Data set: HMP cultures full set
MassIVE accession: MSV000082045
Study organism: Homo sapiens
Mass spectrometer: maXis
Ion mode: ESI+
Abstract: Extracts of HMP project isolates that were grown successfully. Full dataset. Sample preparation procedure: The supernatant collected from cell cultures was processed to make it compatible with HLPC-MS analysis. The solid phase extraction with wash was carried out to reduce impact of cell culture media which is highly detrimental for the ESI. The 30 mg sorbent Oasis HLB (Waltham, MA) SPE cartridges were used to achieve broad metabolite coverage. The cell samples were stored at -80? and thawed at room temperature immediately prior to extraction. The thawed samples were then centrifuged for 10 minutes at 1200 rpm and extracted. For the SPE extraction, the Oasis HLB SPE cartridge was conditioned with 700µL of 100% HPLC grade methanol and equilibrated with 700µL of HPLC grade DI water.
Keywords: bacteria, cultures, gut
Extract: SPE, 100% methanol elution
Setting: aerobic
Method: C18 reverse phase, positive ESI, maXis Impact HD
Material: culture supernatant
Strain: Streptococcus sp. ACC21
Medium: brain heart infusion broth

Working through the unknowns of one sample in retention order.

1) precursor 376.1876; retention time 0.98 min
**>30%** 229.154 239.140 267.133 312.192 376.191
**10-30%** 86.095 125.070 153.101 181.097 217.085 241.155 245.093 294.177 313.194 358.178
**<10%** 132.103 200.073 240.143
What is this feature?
Precursor loses H2O to 358.178. C16H30N3O5S+; most likely C16H29N3O5S as [M+H]+. No structure assigned.

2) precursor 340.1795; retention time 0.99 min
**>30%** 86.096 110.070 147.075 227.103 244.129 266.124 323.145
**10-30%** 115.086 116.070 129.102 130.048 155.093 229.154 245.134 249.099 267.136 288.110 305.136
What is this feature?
[M+H]+ of C18H21N5O2; probably Alogliptin, Cn1c(=O)cc(N2CCCC(N)C2)n(Cc2ccccc2C#N)c1=O or a near isomer. A better scan would help confirm this.
Possible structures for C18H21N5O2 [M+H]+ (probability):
  35% Alogliptin, Cn1c(=O)cc(N2CCCC(N)C2)n(Cc2ccccc2C#N)c1=O
  65% not listed

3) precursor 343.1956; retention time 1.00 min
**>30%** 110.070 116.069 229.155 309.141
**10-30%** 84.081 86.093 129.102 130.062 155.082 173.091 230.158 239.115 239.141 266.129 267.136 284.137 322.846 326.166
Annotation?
Low-mass fragments fit 116.069 C5H10NO2+, 84.081 C5H10N+. Tentative formulas, best first: C15H27N4O5+ 0.41. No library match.

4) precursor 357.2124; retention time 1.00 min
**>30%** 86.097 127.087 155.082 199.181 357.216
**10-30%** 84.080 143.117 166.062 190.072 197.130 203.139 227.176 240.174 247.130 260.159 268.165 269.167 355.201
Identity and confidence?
Low-mass fragments fit 127.087 C6H11N2O+, 86.097 C5H12N+, 84.080 C5H10N+. Tentative formulas, best first: C16H29N4O5+ 0.08. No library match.

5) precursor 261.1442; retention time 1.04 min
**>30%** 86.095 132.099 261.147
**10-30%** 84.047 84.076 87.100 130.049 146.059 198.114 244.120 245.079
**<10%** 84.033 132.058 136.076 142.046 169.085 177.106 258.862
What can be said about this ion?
[M+H]+ of C11H20N2O5; probably gamma-Glutamylleucine, CC(C)CC(NC(=O)CCC(N)C(=O)O)C(=O)O or a near isomer.

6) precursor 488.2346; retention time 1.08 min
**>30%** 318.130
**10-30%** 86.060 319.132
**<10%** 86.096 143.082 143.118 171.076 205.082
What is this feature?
Tentatively CC(C)CC(NC(=O)CN)C(=O)N1CC(O)CC1C(=O)NCC(=O)NC(CCC(=O)O)C(=O)O or a related isomer (C20H33N5O9, [M+H]+). A better scan would help confirm this.
Possible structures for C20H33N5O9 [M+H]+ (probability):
  37% CC(C)CC(NC(=O)CN)C(=O)N1CC(O)CC1C(=O)NCC(=O)NC(CCC(=O)O)C(=O)O
  4% CCC(C)C(NC(=O)CN)C(=O)N1CC(O)CC1C(=O)NCC(=O)NC(CCC(=O)O)C(=O)O (in silico)
  59% not listed

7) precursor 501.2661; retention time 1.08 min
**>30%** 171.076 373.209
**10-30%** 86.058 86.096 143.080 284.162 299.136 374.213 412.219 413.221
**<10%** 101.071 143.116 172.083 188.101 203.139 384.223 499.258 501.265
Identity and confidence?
C21H37N6O8+; most likely C21H36N6O8 as [M+H]+. No structure assigned.

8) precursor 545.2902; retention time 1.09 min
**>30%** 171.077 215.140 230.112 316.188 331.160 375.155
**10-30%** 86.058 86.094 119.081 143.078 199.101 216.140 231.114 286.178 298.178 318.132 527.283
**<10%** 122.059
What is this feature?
C23H41N6O9+; most likely C23H40N6O9 as [M+H]+. No structure assigned.

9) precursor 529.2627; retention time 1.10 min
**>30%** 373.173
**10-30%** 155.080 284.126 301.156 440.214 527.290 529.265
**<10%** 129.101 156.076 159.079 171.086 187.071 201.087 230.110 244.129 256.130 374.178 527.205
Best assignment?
C22H37N6O9+; most likely C22H36N6O9 as [M+H]+. No structure assigned. A better scan would help confirm this.
Possible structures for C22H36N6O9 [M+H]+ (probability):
  10% CC(NC(=O)C1CCCN1C(=O)CNC(=O)C(NC(=O)C(CCC(=O)O)NC(=O)CN)C(C)C)C(=O)O (in silico)
  90% not listed

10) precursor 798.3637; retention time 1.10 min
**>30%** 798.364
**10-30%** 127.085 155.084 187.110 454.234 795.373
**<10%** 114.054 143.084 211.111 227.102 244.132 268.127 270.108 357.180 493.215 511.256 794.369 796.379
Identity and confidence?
C33H52N9O14+; most likely C33H51N9O14 as [M+H]+. No structure assigned. A better scan would help confirm this.

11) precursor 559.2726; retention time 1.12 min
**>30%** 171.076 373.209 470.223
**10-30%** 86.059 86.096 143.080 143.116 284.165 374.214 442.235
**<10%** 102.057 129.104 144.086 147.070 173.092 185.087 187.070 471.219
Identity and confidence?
C23H39N6O10+; most likely C23H38N6O10 as [M+H]+. No structure assigned. A better scan would help confirm this.

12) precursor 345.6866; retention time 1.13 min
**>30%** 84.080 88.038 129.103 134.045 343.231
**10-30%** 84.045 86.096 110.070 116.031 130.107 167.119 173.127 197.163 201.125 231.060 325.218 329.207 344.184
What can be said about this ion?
Low-mass fragments fit 129.103 C6H13N2O+, 84.080 C5H10N+, 84.045 C4H6NO+. No confident formula. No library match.

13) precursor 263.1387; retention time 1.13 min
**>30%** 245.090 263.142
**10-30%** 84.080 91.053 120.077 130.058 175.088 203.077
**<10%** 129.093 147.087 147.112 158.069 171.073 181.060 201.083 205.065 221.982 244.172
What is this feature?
Low-mass fragments fit 84.080 C5H10N+. No confident formula. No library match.

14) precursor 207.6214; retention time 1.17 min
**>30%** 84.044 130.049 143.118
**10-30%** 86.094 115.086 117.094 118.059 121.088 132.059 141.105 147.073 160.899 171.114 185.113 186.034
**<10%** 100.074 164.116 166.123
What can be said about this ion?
No confident formula. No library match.

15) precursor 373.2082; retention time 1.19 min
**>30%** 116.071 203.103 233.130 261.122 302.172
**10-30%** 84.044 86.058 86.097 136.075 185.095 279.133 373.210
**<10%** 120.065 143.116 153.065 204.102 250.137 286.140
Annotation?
C16H29N4O6+; most likely C16H28N4O6 as [M+H]+. No structure assigned. A better scan would help confirm this.
Possible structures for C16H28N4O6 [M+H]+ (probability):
  10% CC(C)CC(NC(=O)CNC(=O)C1CC(O)CN1C(=O)C(C)N)C(=O)O (in silico)
  90% not listed

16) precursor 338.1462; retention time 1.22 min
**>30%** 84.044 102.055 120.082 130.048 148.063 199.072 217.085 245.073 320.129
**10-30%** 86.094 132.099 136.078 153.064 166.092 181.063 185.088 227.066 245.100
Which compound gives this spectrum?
Low-mass fragments fit 102.055 C4H8NO2+, 84.044 C4H6NO+. No confident formula. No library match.

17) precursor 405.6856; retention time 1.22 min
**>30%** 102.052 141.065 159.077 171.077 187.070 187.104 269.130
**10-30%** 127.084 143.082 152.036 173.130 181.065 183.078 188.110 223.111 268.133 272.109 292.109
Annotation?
Low-mass fragments fit 141.065 C6H9N2O2+. No confident formula. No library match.

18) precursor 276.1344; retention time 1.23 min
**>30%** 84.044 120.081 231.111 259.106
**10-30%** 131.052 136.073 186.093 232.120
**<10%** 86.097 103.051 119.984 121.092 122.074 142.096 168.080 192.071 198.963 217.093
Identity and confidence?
Precursor loses NH3 to 259.106, CH3NO to 231.111. C14H18N3O3+; most likely C14H17N3O3 as [M+H]+. No structure assigned. A better scan would help confirm this.

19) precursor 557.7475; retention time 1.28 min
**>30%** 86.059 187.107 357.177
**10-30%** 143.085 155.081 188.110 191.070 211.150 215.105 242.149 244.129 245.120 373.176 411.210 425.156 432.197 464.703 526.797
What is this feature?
Low-mass fragments fit 143.085 C11H11+, 86.059 C4H8NO+. No confident formula. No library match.

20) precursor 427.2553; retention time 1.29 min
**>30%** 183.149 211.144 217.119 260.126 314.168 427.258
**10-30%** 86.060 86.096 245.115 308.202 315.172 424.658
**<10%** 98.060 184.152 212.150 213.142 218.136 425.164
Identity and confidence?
C20H35N4O6+; most likely C20H34N4O6 as [M+H]+. No structure assigned.

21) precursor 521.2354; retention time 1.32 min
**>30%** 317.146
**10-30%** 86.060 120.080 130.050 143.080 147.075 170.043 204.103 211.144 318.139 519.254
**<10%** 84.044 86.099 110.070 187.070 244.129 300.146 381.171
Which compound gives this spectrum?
Tentative composition C28H33N4O6+. A better scan would help confirm this.
Possible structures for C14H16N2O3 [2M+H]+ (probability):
  30% cyclo(tyrosyl-prolyl), O=C1NC(Cc2ccc(O)cc2)C(=O)N2CCCC12
  70% not listed

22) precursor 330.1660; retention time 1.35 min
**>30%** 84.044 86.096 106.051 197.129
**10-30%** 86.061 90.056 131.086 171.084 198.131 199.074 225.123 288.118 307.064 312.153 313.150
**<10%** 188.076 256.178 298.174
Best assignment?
Precursor loses C3H6 to 288.118. C14H24N3O6+; most likely C14H23N3O6 as [M+H]+. No structure assigned.

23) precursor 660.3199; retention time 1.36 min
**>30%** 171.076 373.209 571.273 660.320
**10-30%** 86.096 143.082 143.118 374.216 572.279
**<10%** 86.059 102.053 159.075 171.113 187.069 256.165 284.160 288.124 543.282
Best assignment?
Tentative composition C27H46N7O12+.

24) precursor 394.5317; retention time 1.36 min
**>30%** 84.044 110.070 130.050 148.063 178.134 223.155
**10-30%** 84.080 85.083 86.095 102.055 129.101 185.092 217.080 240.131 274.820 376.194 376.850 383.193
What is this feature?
Low-mass fragments fit 130.050 C5H8NO3+, 102.055 C4H8NO2+, 84.080 C5H10N+. No confident formula. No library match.

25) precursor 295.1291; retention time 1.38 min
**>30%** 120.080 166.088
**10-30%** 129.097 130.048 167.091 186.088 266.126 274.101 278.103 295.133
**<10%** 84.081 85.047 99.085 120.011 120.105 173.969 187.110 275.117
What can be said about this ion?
Precursor loses NH3 to 278.103. Tentatively Glutamylphenylalanine, NC(CCC(=O)NC(Cc1ccccc1)C(=O)O)C(=O)O (C14H18N2O5, [M+H]+).
